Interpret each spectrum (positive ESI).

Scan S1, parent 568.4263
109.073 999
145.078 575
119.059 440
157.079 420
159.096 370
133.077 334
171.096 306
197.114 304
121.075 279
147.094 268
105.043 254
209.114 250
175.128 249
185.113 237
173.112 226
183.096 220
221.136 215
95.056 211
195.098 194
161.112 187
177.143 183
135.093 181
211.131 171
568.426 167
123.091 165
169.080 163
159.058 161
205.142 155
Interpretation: Low-mass fragments fit 133.077 C8H9N2+, 123.091 C7H11N2+. It comes off at 7.1 min.

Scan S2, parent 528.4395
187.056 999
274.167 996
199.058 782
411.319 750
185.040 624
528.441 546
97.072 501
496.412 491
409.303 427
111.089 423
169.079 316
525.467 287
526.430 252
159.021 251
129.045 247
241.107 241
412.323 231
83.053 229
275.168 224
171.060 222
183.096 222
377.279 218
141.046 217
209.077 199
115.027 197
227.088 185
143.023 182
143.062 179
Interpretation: Mass differences fit CH4O to 496.412. Low-mass fragments fit 129.045 C8H5N2+. It comes off at 7.4 min.

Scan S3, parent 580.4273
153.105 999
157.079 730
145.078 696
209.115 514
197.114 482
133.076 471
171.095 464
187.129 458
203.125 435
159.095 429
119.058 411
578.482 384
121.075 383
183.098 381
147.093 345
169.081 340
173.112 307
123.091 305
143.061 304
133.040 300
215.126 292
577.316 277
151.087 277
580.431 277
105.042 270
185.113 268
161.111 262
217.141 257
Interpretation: Low-mass fragments fit 151.087 C8H11N2O+, 133.076 C8H9N2+. It comes off at 7.2 min.

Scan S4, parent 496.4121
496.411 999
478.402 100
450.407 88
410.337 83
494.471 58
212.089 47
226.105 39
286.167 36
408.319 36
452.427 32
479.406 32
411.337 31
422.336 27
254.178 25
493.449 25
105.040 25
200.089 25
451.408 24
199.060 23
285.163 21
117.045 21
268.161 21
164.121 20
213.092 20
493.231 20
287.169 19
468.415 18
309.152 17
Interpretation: Mass differences fit H2O to 478.402, CO to 468.415. Low-mass fragments fit 117.045 C7H5N2+. It comes off at 7.4 min.

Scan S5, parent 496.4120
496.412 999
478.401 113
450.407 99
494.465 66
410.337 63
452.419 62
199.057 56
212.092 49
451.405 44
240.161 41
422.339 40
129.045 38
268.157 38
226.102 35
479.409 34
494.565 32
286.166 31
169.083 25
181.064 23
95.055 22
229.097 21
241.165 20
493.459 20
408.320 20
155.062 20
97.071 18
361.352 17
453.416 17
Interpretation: Mass differences fit H2O to 478.401. Low-mass fragments fit 129.045 C8H5N2+. It comes off at 7.5 min.

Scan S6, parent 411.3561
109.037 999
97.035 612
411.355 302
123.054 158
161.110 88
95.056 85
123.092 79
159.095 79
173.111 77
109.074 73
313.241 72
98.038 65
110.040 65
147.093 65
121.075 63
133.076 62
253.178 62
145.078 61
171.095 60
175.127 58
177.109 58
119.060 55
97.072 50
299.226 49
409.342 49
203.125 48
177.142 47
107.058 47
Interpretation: Low-mass fragments fit 133.076 C8H9N2+, 123.092 C7H11N2+, 119.060 C7H7N2+. It comes off at 7.1 min.

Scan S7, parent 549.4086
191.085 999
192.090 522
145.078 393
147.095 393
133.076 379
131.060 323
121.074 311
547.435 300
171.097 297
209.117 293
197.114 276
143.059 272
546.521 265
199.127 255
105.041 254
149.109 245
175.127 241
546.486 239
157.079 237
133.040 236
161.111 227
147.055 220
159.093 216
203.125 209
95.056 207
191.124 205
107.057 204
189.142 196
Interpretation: Low-mass fragments fit 133.076 C8H9N2+, 131.060 C8H7N2+. It comes off at 7.3 min.

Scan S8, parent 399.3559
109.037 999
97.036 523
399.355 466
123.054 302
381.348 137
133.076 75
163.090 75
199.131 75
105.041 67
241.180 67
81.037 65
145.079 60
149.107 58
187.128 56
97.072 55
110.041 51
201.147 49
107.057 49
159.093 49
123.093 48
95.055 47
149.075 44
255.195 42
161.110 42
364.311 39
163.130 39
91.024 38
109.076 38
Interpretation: Low-mass fragments fit 149.107 C9H13N2+, 133.076 C8H9N2+. It comes off at 7.4 min.

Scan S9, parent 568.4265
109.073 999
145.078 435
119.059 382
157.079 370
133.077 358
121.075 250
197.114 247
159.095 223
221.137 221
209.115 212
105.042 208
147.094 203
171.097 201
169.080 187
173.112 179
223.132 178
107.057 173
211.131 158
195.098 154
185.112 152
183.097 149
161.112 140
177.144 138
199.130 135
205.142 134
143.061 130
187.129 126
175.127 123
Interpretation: Low-mass fragments fit 133.077 C8H9N2+. It comes off at 7.1 min.

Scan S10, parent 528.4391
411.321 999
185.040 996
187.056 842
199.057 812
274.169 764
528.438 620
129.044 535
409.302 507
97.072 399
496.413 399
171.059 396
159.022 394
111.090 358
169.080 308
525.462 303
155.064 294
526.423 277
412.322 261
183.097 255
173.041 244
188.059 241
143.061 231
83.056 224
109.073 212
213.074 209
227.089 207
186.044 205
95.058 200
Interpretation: Mass differences fit CH4O to 496.413. Low-mass fragments fit 143.061 C9H7N2+, 129.044 C8H5N2+. It comes off at 7.5 min.

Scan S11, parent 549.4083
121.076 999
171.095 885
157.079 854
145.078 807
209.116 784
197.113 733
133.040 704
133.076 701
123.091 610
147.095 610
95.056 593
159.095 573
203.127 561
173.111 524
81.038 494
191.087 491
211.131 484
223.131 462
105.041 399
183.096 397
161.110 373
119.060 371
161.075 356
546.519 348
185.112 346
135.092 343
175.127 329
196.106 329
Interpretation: Low-mass fragments fit 135.092 C8H11N2+, 133.076 C8H9N2+, 123.091 C7H11N2+, 121.076 C7H9N2+. It comes off at 7.2 min.

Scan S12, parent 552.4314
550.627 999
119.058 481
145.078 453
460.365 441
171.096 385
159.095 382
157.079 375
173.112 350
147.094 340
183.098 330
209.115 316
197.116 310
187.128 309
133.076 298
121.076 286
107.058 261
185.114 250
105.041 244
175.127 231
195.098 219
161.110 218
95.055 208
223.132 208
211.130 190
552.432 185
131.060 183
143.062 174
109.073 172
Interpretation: Low-mass fragments fit 133.076 C8H9N2+, 131.060 C8H7N2+, 121.076 C7H9N2+. It comes off at 7.5 min.

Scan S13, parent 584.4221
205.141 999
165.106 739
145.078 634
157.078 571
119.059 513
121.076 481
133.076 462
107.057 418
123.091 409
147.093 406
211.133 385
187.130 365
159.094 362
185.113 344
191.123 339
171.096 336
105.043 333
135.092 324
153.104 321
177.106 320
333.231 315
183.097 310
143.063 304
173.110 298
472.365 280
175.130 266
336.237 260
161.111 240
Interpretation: Low-mass fragments fit 135.092 C8H11N2+, 133.076 C8H9N2+, 121.076 C7H9N2+. It comes off at 7.4 min.

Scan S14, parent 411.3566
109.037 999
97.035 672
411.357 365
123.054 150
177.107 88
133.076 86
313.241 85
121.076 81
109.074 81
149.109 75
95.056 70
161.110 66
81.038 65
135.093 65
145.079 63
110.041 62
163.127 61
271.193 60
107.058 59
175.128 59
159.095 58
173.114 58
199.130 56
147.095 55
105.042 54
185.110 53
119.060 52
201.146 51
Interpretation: Low-mass fragments fit 133.076 C8H9N2+, 121.076 C7H9N2+, 119.060 C7H7N2+. It comes off at 7.2 min.

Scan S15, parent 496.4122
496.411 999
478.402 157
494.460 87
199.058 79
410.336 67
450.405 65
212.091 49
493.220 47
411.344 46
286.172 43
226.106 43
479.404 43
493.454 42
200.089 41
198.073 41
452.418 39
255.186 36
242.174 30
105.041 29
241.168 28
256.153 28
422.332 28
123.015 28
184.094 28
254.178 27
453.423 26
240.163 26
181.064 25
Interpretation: Mass differences fit H2O to 478.402, CH2O2 to 450.405. It comes off at 7.5 min.

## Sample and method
Sample origin: Moorena bouillonii
Mass spectrometer: impact HD
Sample: shrimp association: shrimp; latitude and longitude as deposited: 13.44 N, 144.64 E; material: cyanobacterial biomass; setting: Guam; extract: dichloromethane-methanol (2:1)
Study: Moorena bouillonii extracts
